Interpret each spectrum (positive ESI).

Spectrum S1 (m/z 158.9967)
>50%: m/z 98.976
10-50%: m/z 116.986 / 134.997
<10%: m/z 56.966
Reads as inorganic or metal-containing ion. Observed at 1255 s.

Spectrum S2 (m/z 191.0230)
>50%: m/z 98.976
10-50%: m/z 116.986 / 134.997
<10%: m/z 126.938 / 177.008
Reads as calcium adduct ion (CaC5H11O5+). Observed at 1256 s.

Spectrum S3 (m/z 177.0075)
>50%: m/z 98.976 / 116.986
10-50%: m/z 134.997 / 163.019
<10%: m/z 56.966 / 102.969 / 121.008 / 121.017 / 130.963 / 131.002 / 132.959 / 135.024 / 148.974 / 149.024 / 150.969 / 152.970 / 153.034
Reads as calcium adduct ion (CaC4H9O5+). Observed at 1257 s.

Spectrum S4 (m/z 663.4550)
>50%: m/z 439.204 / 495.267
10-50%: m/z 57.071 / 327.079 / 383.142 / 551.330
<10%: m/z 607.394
[M+H]+ of C42H63O4P; probably Tris(2,4-di-tert-butylphenyl)phosphate, CC(C)(C)c1ccc(OP(=O)(Oc2ccc(C(C)(C)C)cc2C(C)(C)C)Oc2ccc(C(C)(C)C)cc2C(C)(C)C)c(C(C)(C)C)c1 or a near isomer. Class: Organic phosphoric acids and derivatives. Observed at 1257 s.
Peak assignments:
m/z 57.071 C4H9+
m/z 327.079 C18H16O4P+
m/z 383.142 C22H24O4P+
m/z 439.204 C26H32O4P+
m/z 495.267 C30H40O4P+
m/z 551.330 C34H48O4P+
m/z 607.394 C38H56O4P+ (loss of C4H8)
Possible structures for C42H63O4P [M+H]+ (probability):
Tris(2,4-di-tert-butylphenyl)phosphate, CC(C)(C)c1ccc(OP(=O)(Oc2ccc(C(C)(C)C)cc2C(C)(C)C)Oc2ccc(C(C)(C)C)cc2C(C)(C)C)c(C(C)(C)C)c1 30%
tris(3,5-ditert-butylphenyl) phosphate, CC(C)(C)c1cc(OP(=O)(Oc2cc(C(C)(C)C)cc(C(C)(C)C)c2)Oc2cc(C(C)(C)C)cc(C(C)(C)C)c2)cc(C(C)(C)C)c1 5%
tris[2-(2,4,4-trimethylpentan-2-yl)phenyl] phosphate, CC(C)(C)CC(C)(C)c1ccccc1OP(=O)(Oc1ccccc1C(C)(C)CC(C)(C)C)Oc1ccccc1C(C)(C)CC(C)(C)C 5%
something else 60%

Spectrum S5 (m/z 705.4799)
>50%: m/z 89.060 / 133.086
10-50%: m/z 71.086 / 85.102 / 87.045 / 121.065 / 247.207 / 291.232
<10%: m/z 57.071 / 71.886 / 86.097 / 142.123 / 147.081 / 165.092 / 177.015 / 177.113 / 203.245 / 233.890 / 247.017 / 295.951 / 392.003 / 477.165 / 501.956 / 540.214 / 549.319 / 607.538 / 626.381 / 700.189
Tentatively CCCCCCCCCc1ccc(OCCOCCOCCOCCOCCOCCOCCOCCOCCOCCOCCO)cc1 or a related isomer (C37H68O12, [M+H]+). Class: Phenol ethers. Observed at 1258 s.
Peak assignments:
m/z 57.071 C4H9+
m/z 71.086 C5H11+
m/z 85.102 C6H13+
m/z 87.045 C4H7O2+
m/z 89.060 C4H9O2+
m/z 121.065 C8H9O+
m/z 133.086 C6H13O3+
m/z 147.081 C10H11O+
m/z 165.092 C10H13O2+
m/z 177.113 C8H17O4+
m/z 247.207 C17H27O+
m/z 291.232 C19H31O2+
Possible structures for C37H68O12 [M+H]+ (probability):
CCCCCCCCCc1ccc(OCCOCCOCCOCCOCCOCCOCCOCCOCCOCCOCCO)cc1 30%
something else 70%

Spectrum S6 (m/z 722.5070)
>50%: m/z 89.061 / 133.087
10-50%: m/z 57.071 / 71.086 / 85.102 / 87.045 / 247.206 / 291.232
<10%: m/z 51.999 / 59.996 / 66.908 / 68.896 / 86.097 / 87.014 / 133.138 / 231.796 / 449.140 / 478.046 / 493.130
Tentatively CCCCCCCCCc1ccc(OCCOCCOCCOCCOCCOCCOCCOCCOCCOCCOCCO)cc1 or a related isomer (C37H68O12, [M+NH4]+). Observed at 1259 s.
Peak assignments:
m/z 57.071 C4H9+
m/z 71.086 C5H11+
m/z 85.102 C6H13+
m/z 87.045 C4H7O2+
m/z 89.061 C4H9O2+
m/z 133.087 C6H13O3+
m/z 247.206 C17H27O+
Possible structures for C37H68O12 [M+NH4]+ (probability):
CCCCCCCCCc1ccc(OCCOCCOCCOCCOCCOCCOCCOCCOCCOCCOCCO)cc1 19%
CCCCCCC(C)(C)c1ccc(OCCOCCOCCOCCOCCOCCOCCOCCOCCOCCOCCO)cc1 11%
CCC(C)CCC(CC)c1ccc(OCCOCCOCCOCCOCCOCCOCCOCCOCCOCCOCCO)cc1 6%
something else 64%

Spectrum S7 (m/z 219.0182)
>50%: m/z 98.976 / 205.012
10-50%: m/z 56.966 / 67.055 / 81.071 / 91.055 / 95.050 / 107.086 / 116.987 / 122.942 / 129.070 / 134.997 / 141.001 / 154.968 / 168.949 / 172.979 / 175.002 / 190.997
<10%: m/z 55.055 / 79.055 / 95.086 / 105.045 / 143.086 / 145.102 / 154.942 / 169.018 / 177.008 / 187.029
Precursor loses C6H10O5 to 56.966. Small ions: 105.045 C6H5N2+. Observed at 1260 s.

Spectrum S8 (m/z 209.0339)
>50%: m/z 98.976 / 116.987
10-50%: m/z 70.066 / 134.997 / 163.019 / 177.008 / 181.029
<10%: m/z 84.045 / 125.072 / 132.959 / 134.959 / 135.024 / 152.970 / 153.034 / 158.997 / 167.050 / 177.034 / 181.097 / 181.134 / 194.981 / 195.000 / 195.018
Reads as calcium adduct ion (CaC6H12NO3Na+). Observed at 1260 s.

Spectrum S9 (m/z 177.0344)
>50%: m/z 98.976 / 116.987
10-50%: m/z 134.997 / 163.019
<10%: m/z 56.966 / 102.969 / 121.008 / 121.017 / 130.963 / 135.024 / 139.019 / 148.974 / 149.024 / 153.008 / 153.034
Reads as calcium adduct ion (CaC7H9N2O+). Observed at 1260 s.

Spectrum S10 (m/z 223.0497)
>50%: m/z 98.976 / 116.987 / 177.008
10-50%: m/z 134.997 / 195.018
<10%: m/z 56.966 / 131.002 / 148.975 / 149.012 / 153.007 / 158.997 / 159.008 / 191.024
Reads as calcium adduct ion (CaC6H15O6+). Observed at 1261 s.

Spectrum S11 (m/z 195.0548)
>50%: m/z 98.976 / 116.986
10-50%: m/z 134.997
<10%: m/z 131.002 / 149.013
Reads as calcium adduct ion (CaC5H15O5+). Observed at 1262 s.

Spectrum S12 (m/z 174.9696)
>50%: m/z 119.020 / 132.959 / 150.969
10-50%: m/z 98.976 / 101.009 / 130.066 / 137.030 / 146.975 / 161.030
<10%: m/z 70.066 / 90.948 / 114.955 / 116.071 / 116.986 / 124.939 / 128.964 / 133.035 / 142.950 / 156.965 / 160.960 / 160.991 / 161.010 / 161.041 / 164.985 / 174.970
Reads as iron adduct ion (FeC4H7O4+). Observed at 1262 s.

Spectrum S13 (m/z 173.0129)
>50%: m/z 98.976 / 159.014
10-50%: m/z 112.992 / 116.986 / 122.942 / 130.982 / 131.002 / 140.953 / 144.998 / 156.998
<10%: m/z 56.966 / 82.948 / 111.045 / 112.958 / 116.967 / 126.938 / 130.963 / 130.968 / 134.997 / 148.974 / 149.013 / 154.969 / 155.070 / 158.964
Reads as calcium adduct ion (CaC5H9O4+). Observed at 1263 s.

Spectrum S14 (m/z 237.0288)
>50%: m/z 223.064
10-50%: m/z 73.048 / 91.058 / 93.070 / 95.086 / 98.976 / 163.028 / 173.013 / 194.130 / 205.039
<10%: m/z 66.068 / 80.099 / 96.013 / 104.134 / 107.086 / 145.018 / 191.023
Reads as siloxane background ion. Observed at 1264 s.

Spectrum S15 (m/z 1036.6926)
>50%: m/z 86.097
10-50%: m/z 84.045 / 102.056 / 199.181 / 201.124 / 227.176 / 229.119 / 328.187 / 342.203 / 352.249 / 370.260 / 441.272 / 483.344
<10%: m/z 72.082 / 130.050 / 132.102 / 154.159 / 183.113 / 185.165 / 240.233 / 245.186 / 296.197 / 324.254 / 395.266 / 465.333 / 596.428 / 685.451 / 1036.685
Likely formula C53H93N7O13 ([M+H]+, ion C53H94N7O13+). Class: Peptidomimetics. Observed at 1264 s.
Peak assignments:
m/z 72.082 C4H10N+
m/z 84.045 C4H6NO+
m/z 86.097 C5H12N+
m/z 102.056 C4H8NO2+
m/z 130.050 C5H8NO3+
m/z 132.102 C6H14NO2+
m/z 154.159 C10H20N+
m/z 183.113 C9H15N2O2+
m/z 185.165 C10H21N2O+
m/z 199.181 C11H23N2O+
m/z 201.124 C9H17N2O3+
m/z 227.176 C12H23N2O2+
m/z 229.119 C10H17N2O4+
m/z 240.233 C15H30NO+
m/z 245.186 C12H25N2O3+
m/z 296.197 C15H26N3O3+
m/z 324.254 C19H34NO3+
m/z 328.187 C15H26N3O5+
m/z 342.203 C16H28N3O5+
m/z 352.249 C20H34NO4+
m/z 370.260 C20H36NO5+
m/z 465.333 C26H45N2O5+
m/z 483.344 C26H47N2O6+
m/z 1036.685 C53H94N7O13+ (precursor)
Possible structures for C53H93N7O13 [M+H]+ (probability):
Surfactin C, CC(C)CCCCCCCCCC1CC(O)=NC(CCC(=O)O)C(O)=NC(CC(C)C)C(O)=NC(CC(C)C)C(O)=NC(C(C)C)C(O)=NC(CC(=O)O)C(O)=NC(CC(C)C)C(O)=NC(CC(C)C)C(=O)O1 30%
CCCCCCCCCCCCC1CC(=O)NC(CCC(=O)O)C(=O)NC(CC(C)C)C(=O)NC(CC(C)C)C(=O)NC(C(C)C)C(=O)NC(CC(=O)O)C(=O)NC(CC(C)C)C(=O)NC(CC(C)C)C(=O)O1 15%
CC(C)CCCCCCCCCCC1OC(=O)C(CC(C)C)NC(=O)C(CC(C)C)NC(=O)C(CC(=O)O)NC(=O)C(C(C)C)NC(=O)C(CC(C)C)NC(=O)C(CC(C)C)NC(=O)C(CCC(=O)O)NC1=O 7%
CCC(C)CCCCCCCCC1CC(O)=NC(CCC(=O)O)C(O)=NC(CC(C)C)C(O)=NC(CC(C)C)C(O)=NC(C(C)C)C(O)=NC(CC(=O)O)C(O)=NC(CC(C)C)C(O)=NC(CC(C)C)C(=O)O1 6%
CCC(C)CCCCCCCCC1CC(=O)NC(CCC(=O)O)C(=O)NC(CC(C)C)C(=O)NC(CC(C)C)C(=O)NC(C(C)C)C(=O)NC(CC(=O)O)C(=O)NC(CC(C)C)C(=O)NC(C(C)CC)C(=O)O1 5%
something else 37%

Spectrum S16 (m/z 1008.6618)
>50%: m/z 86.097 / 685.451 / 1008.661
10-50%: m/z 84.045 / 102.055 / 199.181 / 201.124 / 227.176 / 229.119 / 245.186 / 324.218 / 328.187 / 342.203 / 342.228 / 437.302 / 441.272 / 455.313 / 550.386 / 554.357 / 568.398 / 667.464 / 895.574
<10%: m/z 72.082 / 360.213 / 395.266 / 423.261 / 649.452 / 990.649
Likely formula C51H89N7O13 ([M+H]+, ion C51H90N7O13+). Class: Peptidomimetics. Observed at 1264 s.
Peak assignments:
m/z 72.082 C4H10N+
m/z 84.045 C4H6NO+
m/z 86.097 C5H12N+
m/z 102.055 C4H8NO2+
m/z 199.181 C11H23N2O+
m/z 201.124 C9H17N2O3+
m/z 227.176 C12H23N2O2+
m/z 229.119 C10H17N2O4+
m/z 245.186 C12H25N2O3+
m/z 324.218 C18H30NO4+
m/z 328.187 C15H26N3O5+
m/z 342.203 C16H28N3O5+
m/z 342.228 C18H32NO5+
m/z 360.213 C16H30N3O6+
m/z 455.313 C24H43N2O6+
m/z 649.452 C30H61N6O9+
m/z 1008.661 C51H90N7O13+ (precursor)
Possible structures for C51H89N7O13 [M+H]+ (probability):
Surfactin A, CC(C)CCCCCCCC1CC(=O)NC(CCC(=O)O)C(=O)NC(CC(C)C)C(=O)NC(CC(C)C)C(=O)NC(C(C)C)C(=O)NC(CC(=O)O)C(=O)NC(CC(C)C)C(=O)NC(CC(C)C)C(=O)O1 30%
CCC(C)CCCCCCC1CC(=O)NC(CCC(=O)O)C(=O)NC(CC(C)C)C(=O)NC(CC(C)C)C(=O)NC(C(C)C)C(=O)NC(CC(=O)O)C(=O)NC(CC(C)C)C(=O)NC(C(C)CC)C(=O)O1 16%
CCC(C)CCCCCCC1CC(=O)NC(CCC(=O)O)C(=O)NC(CC(C)C)C(=O)NC(CC(C)C)C(=O)NC(C(C)C)C(=O)NC(CC(=O)O)C(=O)NC(CC(C)C)C(=O)NC(CC(C)C)C(=O)O1 16%
CCC(C)C1NC(=O)C(CC(C)C)NC(=O)C(CC(=O)O)NC(=O)C(C(C)C)NC(=O)C(CC(C)C)NC(=O)C(CC(C)C)NC(=O)C(CCC(=O)O)NC(=O)CC(CCCCCCCC(C)C)OC1=O 13%
something else 25%

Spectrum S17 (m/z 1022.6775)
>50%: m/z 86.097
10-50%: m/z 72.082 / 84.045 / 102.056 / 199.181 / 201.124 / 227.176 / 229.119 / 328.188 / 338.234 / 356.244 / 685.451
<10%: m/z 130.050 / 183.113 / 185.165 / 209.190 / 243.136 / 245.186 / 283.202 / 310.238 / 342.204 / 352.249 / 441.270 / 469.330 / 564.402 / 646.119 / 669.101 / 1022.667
Likely formula C52H91N7O13 ([M+H]+, ion C52H92N7O13+). Class: Peptidomimetics. Observed at 1265 s.
Peak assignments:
m/z 72.082 C4H10N+
m/z 84.045 C4H6NO+
m/z 86.097 C5H12N+
m/z 102.056 C4H8NO2+
m/z 130.050 C5H8NO3+
m/z 183.113 C9H15N2O2+
m/z 185.165 C10H21N2O+
m/z 199.181 C11H23N2O+
m/z 201.124 C9H17N2O3+
m/z 209.190 C14H25O+
m/z 227.176 C12H23N2O2+
m/z 229.119 C10H17N2O4+
m/z 283.202 C15H27N2O3+
m/z 328.188 C15H26N3O5+
m/z 338.234 C19H32NO4+
m/z 352.249 C20H34NO4+
m/z 356.244 C19H34NO5+
m/z 441.270 C20H41O10+
m/z 1022.667 C52H92N7O13+ (precursor)
Possible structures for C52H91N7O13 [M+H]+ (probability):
Surfactin B, CC(C)CCCCCCCCC1CC(=O)NC(CCC(=O)O)C(=O)NC(CC(C)C)C(=O)NC(CC(C)C)C(=O)NC(C(C)C)C(=O)NC(CC(=O)O)C(=O)NC(CC(C)C)C(=O)NC(CC(C)C)C(=O)O1 30%
CCC(C)CCCCCCCC1CC(=O)NC(CCC(=O)O)C(=O)NC(CC(C)C)C(=O)NC(CC(C)C)C(=O)NC(C(C)C)C(=O)NC(CC(=O)O)C(=O)NC(CC(C)C)C(=O)NC(CC(C)C)C(=O)O1 13%
CCC(C)C1NC(=O)C(CC(C)C)NC(=O)C(CC(=O)O)NC(=O)C(C(C)C)NC(=O)C(CC(C)C)NC(=O)C(CC(C)C)NC(=O)C(CCC(=O)O)NC(=O)CC(CCCCCCCCC(C)C)OC1=O 12%
Surfactin, CCCCCCCCCCCC1CC(=O)NC(CCC(=O)O)C(=O)NC(CC(C)C)C(=O)NC(CC(C)C)C(=O)NC(C(C)C)C(=O)NC(CC(=O)O)C(=O)NC(CC(C)C)C(=O)NC(CC(C)C)C(=O)O1 10%
something else 35%

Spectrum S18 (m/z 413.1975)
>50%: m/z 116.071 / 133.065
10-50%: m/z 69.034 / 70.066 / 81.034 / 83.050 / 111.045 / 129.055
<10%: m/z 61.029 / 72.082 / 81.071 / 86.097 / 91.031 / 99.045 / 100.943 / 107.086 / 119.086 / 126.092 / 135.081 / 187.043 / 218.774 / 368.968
Small ions: 135.081 C9H11O+, 129.055 C6H9O3+, 126.092 C7H12NO+, 119.086 C9H11+, 116.071 C5H10NO2+, 111.045 C6H7O2+, 107.086 C8H11+, 99.045 C5H7O2+, 86.097 C5H12N+, 83.050 C5H7O+, 81.034 C5H5O+. Observed at 1265 s.

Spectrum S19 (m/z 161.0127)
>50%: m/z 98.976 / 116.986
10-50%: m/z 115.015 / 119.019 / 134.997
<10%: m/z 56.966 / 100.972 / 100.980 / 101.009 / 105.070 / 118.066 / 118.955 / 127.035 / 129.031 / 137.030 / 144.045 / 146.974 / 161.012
Reads as magnesium adduct ion (MgC4H9O3S+). Observed at 1266 s.

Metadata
Species: Bacillus amyloliquefaciens
MS platform: Q Exactive
Study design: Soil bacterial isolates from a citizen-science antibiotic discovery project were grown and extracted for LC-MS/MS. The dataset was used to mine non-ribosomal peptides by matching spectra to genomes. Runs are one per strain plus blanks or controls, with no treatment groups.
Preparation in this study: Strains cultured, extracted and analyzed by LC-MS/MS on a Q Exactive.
Strain: GZYCT-4
Dataset: Tiny Earth JGI strains Batch 1
Accession: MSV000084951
